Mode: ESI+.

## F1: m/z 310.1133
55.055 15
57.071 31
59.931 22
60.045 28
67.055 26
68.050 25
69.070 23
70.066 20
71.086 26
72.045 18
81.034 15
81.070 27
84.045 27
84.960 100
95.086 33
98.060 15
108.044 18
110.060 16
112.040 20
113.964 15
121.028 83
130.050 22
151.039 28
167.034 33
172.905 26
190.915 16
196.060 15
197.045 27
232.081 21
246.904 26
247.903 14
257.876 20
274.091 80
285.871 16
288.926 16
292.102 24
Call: C11H20NO9+; most likely C11H19NO9 as [M+H]+. No structure assigned. (p = 0.95). Retention time: 385 s.
Fragment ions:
55.055: C4H7+
57.071: C4H9+
60.045: C2H6NO+
67.055: C5H7+
68.050: C4H6N+
69.070: C5H9+
70.066: C4H8N+
71.086: C5H11+
72.045: C3H6NO+
81.034: C5H5O+
81.070: C6H9+
84.045: C4H6NO+
95.086: C7H11+
98.060: C5H8NO+
108.044: C6H6NO+
110.060: C6H8NO+
112.040: C5H6NO2+
121.028: C7H5O2+
130.050: C5H8NO3+
151.039: C8H7O3+
167.034: C8H7O4+
196.060: C9H10NO4+
197.045: C9H9O5+
232.081: C9H14NO6+
Structure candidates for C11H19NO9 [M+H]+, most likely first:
N-acetylneuraminate, CC(=O)NC1C(O)CC(O)(C(=O)O)OC1C(O)C(O)CO: 0.14
Aceneuramic acid, CC(=O)NC(C(O)CC(=O)C(=O)O)C(O)C(O)C(O)CO: 0.05
CC(=O)NC(C(O)C(O)CO)C1OC(O)(C(=O)O)CC1O: 0.05
CC(=O)NC1C(O)CC2(OC1C(O)C(O)CO)OC2(O)O: 0.03
none of these: 0.73

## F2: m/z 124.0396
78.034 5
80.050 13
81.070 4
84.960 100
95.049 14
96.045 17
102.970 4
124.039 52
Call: The ion is C6H6NO2+. Retention time: 386 s.

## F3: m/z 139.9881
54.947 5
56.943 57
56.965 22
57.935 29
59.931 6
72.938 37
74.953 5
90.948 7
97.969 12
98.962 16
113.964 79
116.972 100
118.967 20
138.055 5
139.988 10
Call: Likely inorganic or metal-containing ion. (p = 0.80). Retention time: 386 s.

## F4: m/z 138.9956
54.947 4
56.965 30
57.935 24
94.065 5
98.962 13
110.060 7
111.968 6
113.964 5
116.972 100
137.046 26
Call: Likely inorganic or metal-containing ion. (p = 0.80). Retention time: 386 s.

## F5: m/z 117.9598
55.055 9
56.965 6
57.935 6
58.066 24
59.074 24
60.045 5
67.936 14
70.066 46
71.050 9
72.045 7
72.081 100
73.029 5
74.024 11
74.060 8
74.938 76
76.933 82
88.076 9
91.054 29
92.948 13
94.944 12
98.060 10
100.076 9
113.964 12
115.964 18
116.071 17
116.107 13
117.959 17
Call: No confident formula. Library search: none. Retention time: 386 s.

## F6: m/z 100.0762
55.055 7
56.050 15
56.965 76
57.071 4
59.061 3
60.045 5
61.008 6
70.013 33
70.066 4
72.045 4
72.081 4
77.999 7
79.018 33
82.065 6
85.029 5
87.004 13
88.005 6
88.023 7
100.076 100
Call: Best ion formula, uncertain: C5H10NO+. A better scan would help confirm this. Some main peaks are unassigned, so the spectrum may be mixed. Retention time: 386 s.

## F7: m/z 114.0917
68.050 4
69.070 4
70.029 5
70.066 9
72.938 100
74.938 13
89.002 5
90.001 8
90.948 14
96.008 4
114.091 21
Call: Best ion formula, uncertain: C6H12NO+. Some main peaks are unassigned, so the spectrum may be mixed. Retention time: 387 s.

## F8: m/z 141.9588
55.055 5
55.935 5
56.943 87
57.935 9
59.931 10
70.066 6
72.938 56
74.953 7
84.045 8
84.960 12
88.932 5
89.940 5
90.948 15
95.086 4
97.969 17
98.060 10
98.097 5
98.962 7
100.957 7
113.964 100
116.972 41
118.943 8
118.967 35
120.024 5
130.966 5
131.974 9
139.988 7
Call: Likely inorganic or metal-containing ion. (p = 0.80). Retention time: 387 s.

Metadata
Instrument: Q Exactive Plus
Sample metadata: run type: standard; method: C8 reverse phase, positive mode ddMS2, Q Exactive Plus
Data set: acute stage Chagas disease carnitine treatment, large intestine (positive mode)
